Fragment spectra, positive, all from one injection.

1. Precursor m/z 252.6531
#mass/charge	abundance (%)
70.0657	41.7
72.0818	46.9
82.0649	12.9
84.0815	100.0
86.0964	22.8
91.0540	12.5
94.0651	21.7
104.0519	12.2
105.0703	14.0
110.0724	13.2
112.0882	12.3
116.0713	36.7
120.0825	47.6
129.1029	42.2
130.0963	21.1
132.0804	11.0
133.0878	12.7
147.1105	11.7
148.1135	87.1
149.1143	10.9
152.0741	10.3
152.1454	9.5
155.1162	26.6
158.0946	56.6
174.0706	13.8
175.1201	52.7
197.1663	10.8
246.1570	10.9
Unknown. Eluted at 2.9 min.

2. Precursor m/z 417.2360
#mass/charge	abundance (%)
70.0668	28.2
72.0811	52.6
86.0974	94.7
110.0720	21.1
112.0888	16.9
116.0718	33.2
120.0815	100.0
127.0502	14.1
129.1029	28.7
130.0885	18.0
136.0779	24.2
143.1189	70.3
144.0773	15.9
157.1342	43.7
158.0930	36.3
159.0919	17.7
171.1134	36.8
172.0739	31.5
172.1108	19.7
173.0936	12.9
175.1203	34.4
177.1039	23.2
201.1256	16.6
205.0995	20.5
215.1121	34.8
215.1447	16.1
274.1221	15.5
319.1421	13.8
C18H33N4O7+; most likely C18H32N4O7 as [M+H]+. No structure assigned. Likely class: Polypeptides. This scan alone may not settle the call. (p = 0.88). Eluted at 3.4 min.
Peak formulas, by exact mass: 72.0811: C4H10N+ | 86.0974: C5H12N+ | 110.0720: C5H8N3+ | 116.0718: C5H10NO2+ | 120.0815: C8H10N+ | 127.0502: C5H7N2O2+ | 129.1029: C6H13N2O+ | 143.1189: C7H15N2O+ | 144.0773: C5H10N3O2+ | 157.1342: C8H17N2O+ | 158.0930: C6H12N3O2+ | 159.0919: C10H11N2+ | 171.1134: C8H15N2O2+ | 173.0936: C7H13N2O3+ | 175.1203: C6H15N4O2+ | 177.1039: C10H13N2O+ | 201.1256: C9H17N2O3+ | 205.0995: C11H13N2O2+ | 215.1447: C15H19O+ | 274.1221: C16H18O4+• | 319.1421: C15H19N4O4+ (loss of C3H14O3)
Structure candidates for C18H32N4O7 [M+H]+, most likely first: CCC(C)C(NC(=O)C(C)NC(=O)C(CC(=O)O)NC(=O)C(N)C(C)C)C(=O)O (in silico) 0.05 | CC(C)CC(NC(=O)C(C)NC(=O)C(CC(=O)O)NC(=O)C(N)C(C)C)C(=O)O (in silico) 0.05 | not listed 0.90

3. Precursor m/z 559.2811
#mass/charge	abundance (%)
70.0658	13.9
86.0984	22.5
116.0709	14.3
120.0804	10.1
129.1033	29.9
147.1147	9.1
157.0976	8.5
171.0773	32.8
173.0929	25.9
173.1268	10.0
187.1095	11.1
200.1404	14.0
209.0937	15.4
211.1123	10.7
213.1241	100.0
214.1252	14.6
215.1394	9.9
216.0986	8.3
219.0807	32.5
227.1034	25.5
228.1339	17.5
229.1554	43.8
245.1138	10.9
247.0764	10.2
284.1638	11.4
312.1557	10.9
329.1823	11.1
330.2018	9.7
Small ions: 116.0709 C5H10NO2+, 70.0658 C4H8N+. Eluted at 3.5 min.

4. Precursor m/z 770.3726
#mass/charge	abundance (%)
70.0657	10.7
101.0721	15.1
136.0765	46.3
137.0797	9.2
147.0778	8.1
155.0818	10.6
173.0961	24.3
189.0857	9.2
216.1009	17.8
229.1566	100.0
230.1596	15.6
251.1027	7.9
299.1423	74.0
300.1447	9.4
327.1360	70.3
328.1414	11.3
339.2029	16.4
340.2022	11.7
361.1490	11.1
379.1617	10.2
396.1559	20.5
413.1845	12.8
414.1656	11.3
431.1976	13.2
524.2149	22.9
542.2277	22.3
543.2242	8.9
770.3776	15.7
Small ions: 101.0721 C4H9N2O+, 70.0657 C4H8N+. Eluted at 3.5 min.

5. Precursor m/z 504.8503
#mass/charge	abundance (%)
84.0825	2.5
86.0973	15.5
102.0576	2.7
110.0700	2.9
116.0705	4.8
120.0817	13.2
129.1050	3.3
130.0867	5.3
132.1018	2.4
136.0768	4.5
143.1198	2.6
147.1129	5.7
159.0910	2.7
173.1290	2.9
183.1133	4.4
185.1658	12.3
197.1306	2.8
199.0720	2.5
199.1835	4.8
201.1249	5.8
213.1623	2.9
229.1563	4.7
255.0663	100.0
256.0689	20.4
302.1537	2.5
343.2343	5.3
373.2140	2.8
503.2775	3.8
Small ions: 147.1129 C6H15N2O2+, 120.0817 C8H10N+, 86.0973 C5H12N+. Eluted at 3.8 min.

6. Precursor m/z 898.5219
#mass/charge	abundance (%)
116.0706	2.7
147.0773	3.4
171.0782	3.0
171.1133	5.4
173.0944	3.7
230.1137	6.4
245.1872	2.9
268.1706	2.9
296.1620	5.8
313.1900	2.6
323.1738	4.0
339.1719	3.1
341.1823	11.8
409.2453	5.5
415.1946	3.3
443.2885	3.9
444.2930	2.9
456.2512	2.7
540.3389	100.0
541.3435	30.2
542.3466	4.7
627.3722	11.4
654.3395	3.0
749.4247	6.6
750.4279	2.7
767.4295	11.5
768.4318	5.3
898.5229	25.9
Best ion formula, uncertain: C41H72N9O13+. (p = 0.57). Eluted at 4.0 min.
Peak formulas, by exact mass: 171.1133: C8H15N2O2+ | 767.4295: C35H59N8O11+ | 898.5229: C41H72N9O13+ (precursor)

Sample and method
Species: Acinonyx jubatus
Instrument: maXis
Method: C18 positive ESI maXis
Health: healthy
Treatment: original diet (Special Beef)
Material: feces
Project: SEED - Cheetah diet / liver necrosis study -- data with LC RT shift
